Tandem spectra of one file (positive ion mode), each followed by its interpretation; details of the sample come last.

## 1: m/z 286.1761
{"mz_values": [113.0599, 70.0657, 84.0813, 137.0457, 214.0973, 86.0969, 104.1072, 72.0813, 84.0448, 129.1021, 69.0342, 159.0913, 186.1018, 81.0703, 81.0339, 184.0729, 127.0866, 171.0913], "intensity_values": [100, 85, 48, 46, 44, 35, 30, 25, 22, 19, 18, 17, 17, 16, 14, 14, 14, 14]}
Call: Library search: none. Candidate ion formulas, none certain: C13H24N3O4+, score 0.15. Low-mass fragments fit 113.0599 C6H9O2+, 104.1072 C5H14NO+, 86.0969 C5H12N+, 84.0813 C5H10N+, 84.0448 C4H6NO+, 81.0703 C6H9+, 81.0339 C5H5O+, 72.0813 C4H10N+, 70.0657 C4H8N+, 69.0342 C4H5O+. Observed at 119 s.

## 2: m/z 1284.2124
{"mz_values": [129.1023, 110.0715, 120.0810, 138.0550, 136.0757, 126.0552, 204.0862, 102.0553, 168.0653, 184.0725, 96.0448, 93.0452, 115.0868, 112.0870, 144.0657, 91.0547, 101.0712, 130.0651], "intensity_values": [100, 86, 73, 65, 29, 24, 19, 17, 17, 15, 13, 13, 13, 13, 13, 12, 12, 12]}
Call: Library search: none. No confident formula. Low-mass fragments fit 144.0657 C6H10NO3+, 130.0651 C9H8N+, 126.0552 C6H8NO2+, 120.0810 C8H10N+, 115.0868 C5H11N2O+, 112.0870 C5H10N3+, 110.0715 C5H8N3+, 102.0553 C4H8NO2+, 101.0712 C4H9N2O+, 96.0448 C5H6NO+, 93.0452 C5H5N2+, 91.0547 C7H7+. Observed at 358 s.

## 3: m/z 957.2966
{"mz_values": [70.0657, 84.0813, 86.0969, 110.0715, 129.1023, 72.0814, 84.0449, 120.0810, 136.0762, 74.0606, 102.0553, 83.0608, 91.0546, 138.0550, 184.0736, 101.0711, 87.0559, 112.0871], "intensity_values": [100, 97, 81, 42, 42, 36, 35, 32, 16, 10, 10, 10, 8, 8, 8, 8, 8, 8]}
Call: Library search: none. No confident formula. Low-mass fragments fit 136.0762 C8H10NO+, 120.0810 C8H10N+, 112.0871 C5H10N3+, 110.0715 C5H8N3+, 102.0553 C4H8NO2+, 101.0711 C4H9N2O+, 91.0546 C7H7+, 87.0559 C3H7N2O+, 86.0969 C5H12N+, 84.0813 C5H10N+, 84.0449 C4H6NO+, 83.0608 C4H7N2+, 74.0606 C3H8NO+, 72.0814 C4H10N+, 70.0657 C4H8N+. Observed at 359 s.

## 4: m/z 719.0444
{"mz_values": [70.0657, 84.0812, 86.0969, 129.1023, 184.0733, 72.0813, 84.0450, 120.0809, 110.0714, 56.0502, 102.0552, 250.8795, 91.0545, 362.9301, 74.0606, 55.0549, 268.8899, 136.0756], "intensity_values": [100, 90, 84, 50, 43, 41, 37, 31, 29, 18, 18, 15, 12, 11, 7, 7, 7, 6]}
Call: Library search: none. No confident formula. Low-mass fragments fit 120.0809 C8H10N+, 110.0714 C5H8N3+, 102.0552 C4H8NO2+, 91.0545 C7H7+, 86.0969 C5H12N+, 84.0812 C5H10N+, 84.0450 C4H6NO+, 74.0606 C3H8NO+, 72.0813 C4H10N+, 70.0657 C4H8N+, 56.0502 C3H6N+, 55.0549 C4H7+. Observed at 362 s.

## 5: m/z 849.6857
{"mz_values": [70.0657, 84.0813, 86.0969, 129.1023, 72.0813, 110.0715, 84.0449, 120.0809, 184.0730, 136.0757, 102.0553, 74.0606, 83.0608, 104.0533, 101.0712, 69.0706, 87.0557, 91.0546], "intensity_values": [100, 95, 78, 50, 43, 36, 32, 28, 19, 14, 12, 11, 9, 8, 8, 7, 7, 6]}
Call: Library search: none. No confident formula. Low-mass fragments fit 120.0809 C8H10N+, 110.0715 C5H8N3+, 102.0553 C4H8NO2+, 101.0712 C4H9N2O+, 91.0546 C7H7+, 87.0557 C3H7N2O+, 86.0969 C5H12N+, 84.0813 C5H10N+, 84.0449 C4H6NO+, 83.0608 C4H7N2+, 74.0606 C3H8NO+, 72.0813 C4H10N+, 70.0657 C4H8N+, 69.0706 C5H9+. Observed at 362 s.

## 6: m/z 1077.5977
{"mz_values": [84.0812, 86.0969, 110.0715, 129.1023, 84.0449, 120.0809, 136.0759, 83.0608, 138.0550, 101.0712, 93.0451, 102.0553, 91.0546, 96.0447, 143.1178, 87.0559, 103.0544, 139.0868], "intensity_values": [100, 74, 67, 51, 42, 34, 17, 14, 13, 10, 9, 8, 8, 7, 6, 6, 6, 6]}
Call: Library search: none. No confident formula. Low-mass fragments fit 120.0809 C8H10N+, 110.0715 C5H8N3+, 103.0544 C8H7+, 102.0553 C4H8NO2+, 101.0712 C4H9N2O+, 96.0447 C5H6NO+, 93.0451 C5H5N2+, 91.0546 C7H7+, 87.0559 C3H7N2O+, 86.0969 C5H12N+, 84.0812 C5H10N+, 84.0449 C4H6NO+, 83.0608 C4H7N2+. Observed at 362 s.

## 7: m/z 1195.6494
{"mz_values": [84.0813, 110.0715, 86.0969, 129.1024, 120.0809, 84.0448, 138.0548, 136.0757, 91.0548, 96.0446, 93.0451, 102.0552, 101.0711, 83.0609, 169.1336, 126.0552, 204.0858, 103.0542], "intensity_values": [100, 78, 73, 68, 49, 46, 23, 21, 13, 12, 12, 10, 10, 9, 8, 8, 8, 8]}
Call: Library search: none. No confident formula. Low-mass fragments fit 126.0552 C6H8NO2+, 120.0809 C8H10N+, 110.0715 C5H8N3+, 103.0542 C8H7+, 102.0552 C4H8NO2+, 101.0711 C4H9N2O+, 96.0446 C5H6NO+, 93.0451 C5H5N2+, 91.0548 C7H7+, 86.0969 C5H12N+, 84.0813 C5H10N+, 84.0448 C4H6NO+, 83.0609 C4H7N2+. Observed at 363 s.

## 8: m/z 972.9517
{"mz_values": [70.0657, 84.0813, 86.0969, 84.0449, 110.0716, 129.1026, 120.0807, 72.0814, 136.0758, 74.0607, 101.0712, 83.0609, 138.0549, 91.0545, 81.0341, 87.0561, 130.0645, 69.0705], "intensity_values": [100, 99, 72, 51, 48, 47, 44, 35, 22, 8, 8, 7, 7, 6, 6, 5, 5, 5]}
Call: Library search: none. No confident formula. Low-mass fragments fit 129.1026 C6H13N2O+, 120.0807 C8H10N+, 110.0716 C5H8N3+, 101.0712 C4H9N2O+, 91.0545 C7H7+, 87.0561 C3H7N2O+, 86.0969 C5H12N+, 84.0813 C5H10N+, 84.0449 C4H6NO+, 83.0609 C4H7N2+, 81.0341 C5H5O+, 74.0607 C3H8NO+, 72.0814 C4H10N+, 70.0657 C4H8N+, 69.0705 C5H9+. Observed at 369 s.

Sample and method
Sample origin: Mus musculus
MS platform: Q Exactive
Preparation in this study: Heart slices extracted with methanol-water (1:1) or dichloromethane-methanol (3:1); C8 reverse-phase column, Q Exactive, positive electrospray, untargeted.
Material: heart slices
Latitude and longitude as deposited: 35.19 N, 97.44 W
Method: C8 column, positive mode, Q Exactive
Extract: aqueous only, no organic extraction
Title: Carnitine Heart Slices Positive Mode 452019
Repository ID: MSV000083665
